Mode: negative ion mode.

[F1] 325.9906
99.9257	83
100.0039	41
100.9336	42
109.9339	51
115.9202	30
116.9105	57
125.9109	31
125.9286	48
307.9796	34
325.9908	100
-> Reads as inorganic or metal-containing ion. (p = 0.80). tR 8.9 min. Collision energy 40.

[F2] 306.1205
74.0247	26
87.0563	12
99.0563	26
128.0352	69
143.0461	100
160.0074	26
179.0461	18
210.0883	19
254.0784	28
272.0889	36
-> Formula: undetermined. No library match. The spectrum may be mixed. tR 8.9 min. Collision energy 40.

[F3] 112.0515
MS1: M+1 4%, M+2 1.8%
58.9870	1
68.0014	3	C2N2O-•
68.9956	2
78.9590	3
97.0281	7	C3H3N3O-•
99.8606	1
112.0515	100	precursor
-> Tentatively Creatinine, CN1CC(=O)NC1=N (C4H7N3O, [M-H]-). (p = 0.68). tR 8.8 min. Collision energy 40.
Candidates for C4H7N3O [M-H]-, with the chance of each: Creatinine, CN1CC(=O)NC1=N 68%; 3-cyano-1,1-dimethylurea, CN(C)C(=O)NC#N 4%; something else 28%

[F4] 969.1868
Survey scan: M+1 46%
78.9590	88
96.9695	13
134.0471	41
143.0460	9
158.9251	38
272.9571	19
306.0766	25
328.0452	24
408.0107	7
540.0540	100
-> Formula: undetermined. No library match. tR 8.9 min. Collision energy 40.

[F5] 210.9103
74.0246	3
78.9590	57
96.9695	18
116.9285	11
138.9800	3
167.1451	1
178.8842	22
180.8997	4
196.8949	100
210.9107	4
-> Reads as inorganic or metal-containing ion. (p = 0.80). tR 8.8 min. Collision energy 40.

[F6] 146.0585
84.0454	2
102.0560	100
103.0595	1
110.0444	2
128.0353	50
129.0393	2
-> Formula: undetermined. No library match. The spectrum may be mixed. tR 9.0 min. Collision energy 40.

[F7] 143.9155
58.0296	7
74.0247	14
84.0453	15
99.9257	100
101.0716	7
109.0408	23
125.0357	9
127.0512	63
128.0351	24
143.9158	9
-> Neutral losses: CO2 to 99.9257. Formula: undetermined. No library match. tR 8.9 min. Collision energy 40.

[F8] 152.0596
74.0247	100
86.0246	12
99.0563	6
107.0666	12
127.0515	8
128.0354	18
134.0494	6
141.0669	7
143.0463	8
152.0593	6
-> Formula: undetermined. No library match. The spectrum may be mixed. tR 9.0 min. Collision energy 40.

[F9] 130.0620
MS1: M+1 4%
52.5914	4
52.9484	3
64.8171	5
88.0402	100	C3H6NO2- (loss of CH2N2)
-> Likely formula C4H9N3O2 ([M-H]-, ion C4H8N3O2-). A better scan would help confirm this. (p = 0.88). tR 8.8 min. Collision energy 40.
Candidates for C4H9N3O2 [M-H]-, with the chance of each: Creatine, CN(CC(=O)O)C(=N)N 33%; 3-Guanidinopropionic acid, NC(N)=NCCC(=O)O 4%; something else 63%

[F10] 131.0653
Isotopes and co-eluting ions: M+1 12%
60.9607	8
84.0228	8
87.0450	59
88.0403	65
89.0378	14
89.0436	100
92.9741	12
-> The ion is C4H8N3O2-. What was isolated is the M+1 isotope of that ion. tR 8.9 min. Collision energy 40.

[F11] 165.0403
59.0136	13	C2H3O2-
72.9930	5	C2HO3- (loss of C3H8O3)
75.0087	86	C2H3O3- (loss of C3H6O3)
79.9573	29
99.0086	7	C4H3O3- (loss of CH6O3)
121.0294	41
129.0192	17	C5H5O4- (loss of 2 H2O)
147.0299	6	C5H7O5- (loss of H2O)
149.0094	100	C4H5O6- (loss of CH4)
165.0406	91	precursor
-> Tentatively Xylonic acid, O=C(O)C(O)C(O)C(O)CO (C5H10O6, [M-H]-). Class: Organooxygen compounds. (p = 0.70). tR 8.8 min. Collision energy 40.
Candidates for C5H10O6 [M-H]-, with the chance of each: Xylonic acid, O=C(O)C(O)C(O)C(O)CO 70%; something else 30%

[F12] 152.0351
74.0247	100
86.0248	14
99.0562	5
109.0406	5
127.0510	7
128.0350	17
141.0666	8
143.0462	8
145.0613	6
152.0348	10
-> Formula: undetermined. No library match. The spectrum may be mixed. tR 8.9 min. Collision energy 40.

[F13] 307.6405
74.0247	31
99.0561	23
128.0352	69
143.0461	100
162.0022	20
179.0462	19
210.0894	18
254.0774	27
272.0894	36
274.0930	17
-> Formula: undetermined. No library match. The spectrum may be mixed. tR 8.9 min. Collision energy 40.

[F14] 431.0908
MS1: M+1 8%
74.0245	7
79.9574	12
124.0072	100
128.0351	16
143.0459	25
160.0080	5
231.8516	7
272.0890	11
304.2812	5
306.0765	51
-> Formula: undetermined. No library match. tR 8.9 min. Collision energy 40.

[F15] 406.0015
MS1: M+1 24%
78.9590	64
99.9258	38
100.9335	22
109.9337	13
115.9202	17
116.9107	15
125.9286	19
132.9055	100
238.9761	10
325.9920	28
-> Reads as inorganic or metal-containing ion. (p = 0.80). tR 8.9 min. Collision energy 40.

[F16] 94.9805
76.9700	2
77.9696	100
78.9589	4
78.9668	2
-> The ion is CH3O3S-. May be an in-source fragment. Much of the strong signal is not assigned to this ion. tR 8.9 min. Collision energy 40.

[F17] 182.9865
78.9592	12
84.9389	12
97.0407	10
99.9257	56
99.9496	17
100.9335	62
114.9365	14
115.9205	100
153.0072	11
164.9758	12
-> Reads as inorganic or metal-containing ion. (p = 0.80). tR 9.0 min. Collision energy 40.

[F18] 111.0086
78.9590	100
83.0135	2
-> Tentative composition C5H3O3-. Much of the strong signal is not assigned to this ion. The spectrum may be mixed. tR 8.9 min. Collision energy 40.

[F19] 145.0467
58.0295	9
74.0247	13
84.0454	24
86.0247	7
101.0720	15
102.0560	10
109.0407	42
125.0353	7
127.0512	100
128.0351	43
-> Formula: undetermined. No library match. The spectrum may be mixed. tR 9.0 min. Collision energy 40.

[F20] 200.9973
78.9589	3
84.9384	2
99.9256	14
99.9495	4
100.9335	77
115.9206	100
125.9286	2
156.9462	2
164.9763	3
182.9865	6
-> Reads as inorganic or metal-containing ion. (p = 0.80). tR 9.0 min. Collision energy 40.

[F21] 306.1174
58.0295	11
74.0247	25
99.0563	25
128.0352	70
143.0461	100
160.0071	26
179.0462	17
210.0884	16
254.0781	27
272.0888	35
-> Formula: undetermined. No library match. The spectrum may be mixed. tR 8.9 min. Collision energy 40.

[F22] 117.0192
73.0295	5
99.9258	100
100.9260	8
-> The ion is C4H5O4-. The spectrum may be mixed. tR 9.0 min. Collision energy 40.

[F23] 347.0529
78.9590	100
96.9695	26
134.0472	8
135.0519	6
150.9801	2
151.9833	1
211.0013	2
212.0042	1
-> Reads as inorganic or metal-containing ion. (p = 0.80) The spectrum may be mixed. tR 8.9 min. Collision energy 40.

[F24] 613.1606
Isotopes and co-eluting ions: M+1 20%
102.9121	16
128.0354	20	C5H6NO3-
143.0462	41	C5H7N2O3-
161.0899	12
280.7142	14
306.0764	100
306.6794	14
400.2431	15
515.2934	14
-> Tentative composition C28H29N4O10S-. (p = 0.63). tR 8.9 min. Collision energy 40.

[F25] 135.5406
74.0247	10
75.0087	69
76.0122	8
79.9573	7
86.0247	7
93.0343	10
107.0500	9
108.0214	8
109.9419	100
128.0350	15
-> Formula: undetermined. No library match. The spectrum may be mixed. tR 8.9 min. Collision energy 40.

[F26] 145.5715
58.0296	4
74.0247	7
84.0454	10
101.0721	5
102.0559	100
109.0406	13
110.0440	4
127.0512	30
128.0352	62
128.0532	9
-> Formula: undetermined. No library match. The spectrum may be mixed. tR 9.0 min. Collision energy 40.

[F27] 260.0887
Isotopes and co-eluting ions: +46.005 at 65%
74.0247	32	C2H4NO2-
87.0563	25	C3H7N2O-
124.0407	9	C6H6NO2-
128.0353	26	C5H6NO3-
131.0463	21	C4H7N2O3-
141.0670	49	C6H9N2O2-
167.0463	40	C7H7N2O3- (loss of C2H7NO3)
198.0887	28	C8H12N3O3- (loss of CH2O3)
242.0785	100	C9H12N3O5- (loss of H2O)
260.0891	44	precursor
-> Tentatively NC(CCC(=O)NCC(=O)NCC(=O)O)C(=O)O or a related isomer (C9H15N3O6, [M-H]-). (p = 0.52). tR 9.0 min. Collision energy 40.
Candidates for C9H15N3O6 [M-H]-, with the chance of each: NC(CCC(=O)NCC(=O)NCC(=O)O)C(=O)O 35%; Glu-Gly-Gly, NC(CCC(=O)O)C(=O)NCC(=O)NCC(=O)O 6%; something else 59%

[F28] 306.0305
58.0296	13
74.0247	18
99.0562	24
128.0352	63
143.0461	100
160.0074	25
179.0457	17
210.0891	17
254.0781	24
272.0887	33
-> Formula: undetermined. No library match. The spectrum may be mixed. tR 9.0 min. Collision energy 40.

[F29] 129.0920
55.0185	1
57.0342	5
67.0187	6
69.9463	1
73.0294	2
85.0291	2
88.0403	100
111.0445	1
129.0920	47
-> Likely formula C7H14O2 ([M-H]-, ion C7H13O2-). Much of the strong signal is not assigned to this ion. The spectrum may be mixed. tR 8.8 min. Collision energy 40.

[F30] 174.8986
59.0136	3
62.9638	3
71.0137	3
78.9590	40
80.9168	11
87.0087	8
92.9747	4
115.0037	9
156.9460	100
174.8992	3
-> Reads as inorganic or metal-containing ion. (p = 0.80) The spectrum may be mixed. tR 8.9 min. Collision energy 40.

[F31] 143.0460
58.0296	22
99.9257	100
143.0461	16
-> The ion is C5H7N2O3-. This ion alone may not settle the call. The spectrum may be mixed. tR 8.9 min. Collision energy 40.

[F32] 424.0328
78.9590	100	O3P-
87.0738	3
134.0471	5	C5H4N5-
232.8038	3
384.4691	3
406.0228	30	C11H13N5O8PS- (loss of H2O)
-> Likely formula C11H16N5O9PS ([M-H]-, ion C11H15N5O9PS-). (p = 0.73). tR 8.8 min. Collision energy 40.
Candidates for C11H16N5O9PS [M-H]-, with the chance of each: Nc1ncnc2c1ncn2C1OC(COP(=O)(O)CS(=O)(=O)O)C(O)C1O 21%; Nc1ncnc2c1ncn2C1OC(COS(=O)(=O)CP(=O)(O)O)C(O)C1O (in silico) 3%; something else 76%

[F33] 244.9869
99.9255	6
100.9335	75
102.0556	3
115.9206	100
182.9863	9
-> Reads as inorganic or metal-containing ion. (p = 0.80). tR 9.0 min. Collision energy 40.

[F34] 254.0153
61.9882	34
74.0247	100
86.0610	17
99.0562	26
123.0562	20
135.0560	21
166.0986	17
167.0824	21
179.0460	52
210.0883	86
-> Formula: undetermined. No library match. The spectrum may be mixed. tR 8.9 min. Collision energy 40.

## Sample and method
Instrument: Thermo Q Exactive HF-X Orbitrap
Run details: run type: pooled QC; method: data-dependent MS/MS, negative mode; chromatography: HILIC; SeQuant ZIC- pHILIC (150 x 2.1mm,5um); material: Brain
Dataset: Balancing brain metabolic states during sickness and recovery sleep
